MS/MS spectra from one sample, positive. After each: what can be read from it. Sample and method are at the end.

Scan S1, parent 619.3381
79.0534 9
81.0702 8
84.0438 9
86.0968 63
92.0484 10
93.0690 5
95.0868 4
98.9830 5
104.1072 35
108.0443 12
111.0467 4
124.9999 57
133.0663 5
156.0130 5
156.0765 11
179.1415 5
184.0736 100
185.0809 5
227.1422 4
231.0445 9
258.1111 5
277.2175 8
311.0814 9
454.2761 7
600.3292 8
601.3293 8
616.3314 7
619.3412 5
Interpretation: Low-mass fragments fit 104.1072 C5H14NO+, 86.0968 C5H12N+, 81.0702 C6H9+. Often a marker: 104.1072 (choline); isomers are possible. tR 157 s.

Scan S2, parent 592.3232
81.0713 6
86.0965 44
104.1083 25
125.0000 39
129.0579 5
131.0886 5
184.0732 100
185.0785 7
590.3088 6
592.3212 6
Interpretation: [M+H]+ of C28H50NO10P; a weak lead is 2-(prostaglandin H2)-glycero-3-phosphocholine, CCCCCC(O)C=CC1C2CC(OO2)C1CC=CCCCC(=O)OC(CO)COP(=O)([O-])OCC[N+](C)(C)C or something close to it. Likely class: Fatty Acyls. tR 157 s.
Structure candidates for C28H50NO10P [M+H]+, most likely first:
- 2-(prostaglandin H2)-glycero-3-phosphocholine, CCCCCC(O)C=CC1C2CC(OO2)C1CC=CCCCC(=O)OC(CO)COP(=O)([O-])OCC[N+](C)(C)C 16%
- 2-(prostaglandin E2)-glycero-3-phosphocholine, CCCCCC(O)C=CC1C(O)CC(=O)C1CC=CCCCC(=O)OC(CO)COP(=O)([O-])OCC[N+](C)(C)C 12%
- something else 72%
Peak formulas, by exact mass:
- 86.0965 C5H12N+
- 104.1083 C5H14NO+
- 125.0000 C2H6O4P+
- 184.0732 C5H15NO4P+
- 592.3212 precursor

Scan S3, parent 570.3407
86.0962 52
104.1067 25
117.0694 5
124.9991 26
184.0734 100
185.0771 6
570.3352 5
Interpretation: Low-mass fragments fit 104.1067 C5H14NO+, 86.0962 C5H12N+. Often a marker: 104.1067 (choline); isomers are possible. Tentative formulas, best first: C31H49NNaO7+ (92% of fragment height). tR 158 s.

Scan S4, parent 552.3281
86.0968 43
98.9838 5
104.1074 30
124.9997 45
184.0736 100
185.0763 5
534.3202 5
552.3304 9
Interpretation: Tentatively the lipid PC 18:1;O (C26H50NO9P, [M+H]+). tR 160 s.
Peak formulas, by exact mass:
- 86.0968 C5H12N+
- 98.9838 H4O4P+
- 104.1074 C5H14NO+
- 124.9997 C2H6O4P+
- 184.0736 C5H15NO4P+
- 534.3202 C26H49NO8P+ (H2O lost)
- 552.3304 precursor

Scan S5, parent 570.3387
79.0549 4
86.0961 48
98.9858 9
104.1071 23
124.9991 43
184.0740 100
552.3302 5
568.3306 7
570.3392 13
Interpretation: Low-mass fragments fit 104.1071 C5H14NO+, 86.0961 C5H12N+. Often a marker: 104.1071 (choline); isomers are possible. tR 160 s.

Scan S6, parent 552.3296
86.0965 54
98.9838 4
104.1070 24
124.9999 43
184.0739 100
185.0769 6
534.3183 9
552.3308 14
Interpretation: Tentatively the lipid PC 18:1;O (C26H50NO9P, [M+H]+). tR 161 s.
Peak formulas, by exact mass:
- 86.0965 C5H12N+
- 98.9838 H4O4P+
- 104.1070 C5H14NO+
- 124.9999 C2H6O4P+
- 184.0739 C5H15NO4P+
- 534.3183 C26H49NO8P+ (H2O lost)

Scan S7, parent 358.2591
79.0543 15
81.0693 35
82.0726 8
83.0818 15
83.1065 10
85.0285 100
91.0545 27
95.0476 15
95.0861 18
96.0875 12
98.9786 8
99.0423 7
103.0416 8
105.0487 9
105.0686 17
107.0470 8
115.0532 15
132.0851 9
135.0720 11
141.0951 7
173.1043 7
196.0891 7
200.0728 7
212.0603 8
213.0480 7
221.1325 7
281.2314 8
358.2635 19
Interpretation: Best ion formula, uncertain: C19H36NO5+. tR 161 s.
Peak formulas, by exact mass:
- 79.0543 C6H7+
- 81.0693 C6H9+
- 85.0285 C4H5O2+
- 91.0545 C7H7+
- 95.0861 C7H11+
- 105.0686 C8H9+
- 115.0532 C9H7+

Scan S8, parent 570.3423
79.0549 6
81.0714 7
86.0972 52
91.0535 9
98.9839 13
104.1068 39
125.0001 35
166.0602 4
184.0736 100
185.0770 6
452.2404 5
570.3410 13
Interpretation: Low-mass fragments fit 104.1068 C5H14NO+, 86.0972 C5H12N+, 79.0549 C6H7+. Often a marker: 104.1068 (choline); isomers are possible. tR 161 s.

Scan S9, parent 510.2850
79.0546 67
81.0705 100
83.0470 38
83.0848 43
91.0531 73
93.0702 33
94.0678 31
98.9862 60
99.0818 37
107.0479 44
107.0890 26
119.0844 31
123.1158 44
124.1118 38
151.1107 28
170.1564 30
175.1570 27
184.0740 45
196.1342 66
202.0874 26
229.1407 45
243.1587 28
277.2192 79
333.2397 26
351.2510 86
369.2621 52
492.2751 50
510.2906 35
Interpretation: Losses from the precursor: H2O to 492.2751. Low-mass fragments fit 124.1118 C8H14N+, 93.0702 C7H9+, 83.0848 C6H11+, 81.0705 C6H9+, 79.0546 C6H7+. Tentative formulas, best first: C25H45NNaO6S+ (92% of fragment height). tR 163 s.

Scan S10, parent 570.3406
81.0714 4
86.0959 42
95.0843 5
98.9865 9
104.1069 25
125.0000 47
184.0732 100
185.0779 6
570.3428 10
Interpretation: Low-mass fragments fit 104.1069 C5H14NO+, 86.0959 C5H12N+. Often a marker: 104.1069 (choline); isomers are possible. Tentative formulas, best first: C31H49NNaO7+ (82% of fragment height). tR 163 s.

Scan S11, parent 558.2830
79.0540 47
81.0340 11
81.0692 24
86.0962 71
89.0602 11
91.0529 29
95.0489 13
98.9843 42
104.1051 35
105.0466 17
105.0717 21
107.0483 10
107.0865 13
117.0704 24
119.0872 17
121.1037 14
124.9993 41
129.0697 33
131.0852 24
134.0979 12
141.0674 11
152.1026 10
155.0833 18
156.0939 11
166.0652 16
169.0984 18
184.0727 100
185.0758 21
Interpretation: Low-mass fragments fit 131.0852 C10H11+, 129.0697 C10H9+, 117.0704 C9H9+, 107.0865 C8H11+, 89.0602 C4H9O2+, 86.0962 C5H12N+, 79.0540 C6H7+. tR 167 s.

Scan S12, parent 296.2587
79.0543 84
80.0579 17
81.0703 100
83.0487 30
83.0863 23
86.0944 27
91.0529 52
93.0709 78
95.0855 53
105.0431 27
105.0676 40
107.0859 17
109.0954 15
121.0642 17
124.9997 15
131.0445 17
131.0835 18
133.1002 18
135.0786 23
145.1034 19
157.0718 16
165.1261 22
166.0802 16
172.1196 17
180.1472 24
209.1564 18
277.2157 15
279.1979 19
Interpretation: The ion is C18H34NO2+. tR 168 s.

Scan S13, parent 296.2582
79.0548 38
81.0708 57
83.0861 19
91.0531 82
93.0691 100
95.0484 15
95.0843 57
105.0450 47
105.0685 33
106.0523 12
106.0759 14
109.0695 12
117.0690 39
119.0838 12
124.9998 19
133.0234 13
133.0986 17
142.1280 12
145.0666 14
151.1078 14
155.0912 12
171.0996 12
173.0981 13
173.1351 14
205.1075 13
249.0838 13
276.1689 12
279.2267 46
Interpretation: The ion is C18H34NO2+. tR 171 s.

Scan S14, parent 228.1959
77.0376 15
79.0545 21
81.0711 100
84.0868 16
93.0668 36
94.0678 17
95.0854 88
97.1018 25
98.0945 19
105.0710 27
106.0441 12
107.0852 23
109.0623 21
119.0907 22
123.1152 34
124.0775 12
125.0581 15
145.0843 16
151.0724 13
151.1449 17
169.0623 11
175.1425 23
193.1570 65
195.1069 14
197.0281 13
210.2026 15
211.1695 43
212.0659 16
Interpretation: Losses from the precursor: NH3 to 211.1695. Low-mass fragments fit 97.1018 C7H13+, 95.0854 C7H11+, 81.0711 C6H9+. tR 173 s.

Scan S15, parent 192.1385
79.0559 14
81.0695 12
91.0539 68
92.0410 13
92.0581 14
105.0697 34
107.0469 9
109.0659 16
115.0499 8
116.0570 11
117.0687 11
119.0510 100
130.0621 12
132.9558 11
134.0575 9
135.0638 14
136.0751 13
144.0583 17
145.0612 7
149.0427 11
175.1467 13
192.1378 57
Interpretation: Ion C12H18NO+, likely [M+H]+ of C12H17NO; structure open. tR 173 s.

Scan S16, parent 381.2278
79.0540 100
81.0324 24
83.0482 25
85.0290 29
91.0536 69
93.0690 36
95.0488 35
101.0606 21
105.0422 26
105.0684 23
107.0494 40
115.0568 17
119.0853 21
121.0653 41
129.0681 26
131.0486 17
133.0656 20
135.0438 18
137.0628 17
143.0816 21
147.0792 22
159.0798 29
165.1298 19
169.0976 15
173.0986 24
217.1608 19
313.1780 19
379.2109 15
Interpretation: The ion is C21H33O6+. A better scan would help confirm this. tR 173 s.
Peak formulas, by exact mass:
- 79.0540 C6H7+
- 81.0324 C5H5O+
- 83.0482 C5H7O+
- 85.0290 C4H5O2+
- 91.0536 C7H7+
- 93.0690 C7H9+
- 95.0488 C6H7O+
- 101.0606 C5H9O2+
- 107.0494 C7H7O+
- 119.0853 C9H11+
- 121.0653 C8H9O+
- 131.0486 C9H7O+
- 133.0656 C9H9O+
- 135.0438 C8H7O2+
- 147.0792 C10H11O+
- 159.0798 C11H11O+
- 313.1780 C20H25O3+ (CH8O3 lost)

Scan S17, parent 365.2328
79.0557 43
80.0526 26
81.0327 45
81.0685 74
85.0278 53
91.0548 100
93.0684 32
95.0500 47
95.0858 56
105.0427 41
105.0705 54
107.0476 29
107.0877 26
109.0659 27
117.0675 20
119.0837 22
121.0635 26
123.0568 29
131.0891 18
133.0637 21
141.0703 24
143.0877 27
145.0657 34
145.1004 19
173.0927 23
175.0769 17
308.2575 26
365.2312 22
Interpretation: The ion is C21H33O5+. tR 175 s.

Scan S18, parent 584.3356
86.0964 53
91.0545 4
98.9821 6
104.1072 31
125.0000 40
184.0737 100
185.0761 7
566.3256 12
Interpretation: Tentatively the lipid LPC 22:6;O (C30H50NO8P, [M+H]+). tR 175 s.
Peak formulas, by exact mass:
- 86.0964 C5H12N+
- 91.0545 C7H7+
- 104.1072 C5H14NO+
- 125.0000 C2H6O4P+
- 184.0737 C5H15NO4P+
- 566.3256 C30H49NO7P+ (H2O lost)

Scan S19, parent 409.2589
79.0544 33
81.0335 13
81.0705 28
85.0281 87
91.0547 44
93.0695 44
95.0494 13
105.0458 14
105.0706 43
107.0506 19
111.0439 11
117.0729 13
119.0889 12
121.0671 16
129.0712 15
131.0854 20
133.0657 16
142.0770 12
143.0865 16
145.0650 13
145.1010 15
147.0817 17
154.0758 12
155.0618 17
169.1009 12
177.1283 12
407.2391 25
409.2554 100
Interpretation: Best ion formula, uncertain: C23H37O6+. A better scan would help confirm this. tR 176 s.
Peak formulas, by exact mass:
- 79.0544 C6H7+
- 81.0335 C5H5O+
- 81.0705 C6H9+
- 85.0281 C4H5O2+
- 91.0547 C7H7+
- 93.0695 C7H9+
- 95.0494 C6H7O+
- 105.0706 C8H9+
- 111.0439 C6H7O2+
- 129.0712 C10H9+
- 131.0854 C10H11+
- 133.0657 C9H9O+
- 143.0865 C11H11+
- 145.0650 C10H9O+
- 145.1010 C11H13+
- 147.0817 C10H11O+
- 169.1009 C13H13+
- 177.1283 C12H17O+
- 409.2554 precursor

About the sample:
Source: Mus musculus
Instrument: maXis
Study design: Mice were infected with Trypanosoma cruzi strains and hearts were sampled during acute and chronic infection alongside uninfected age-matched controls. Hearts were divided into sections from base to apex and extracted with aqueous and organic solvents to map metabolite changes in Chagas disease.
Material: heart tissue
Health: uninfected control
Study: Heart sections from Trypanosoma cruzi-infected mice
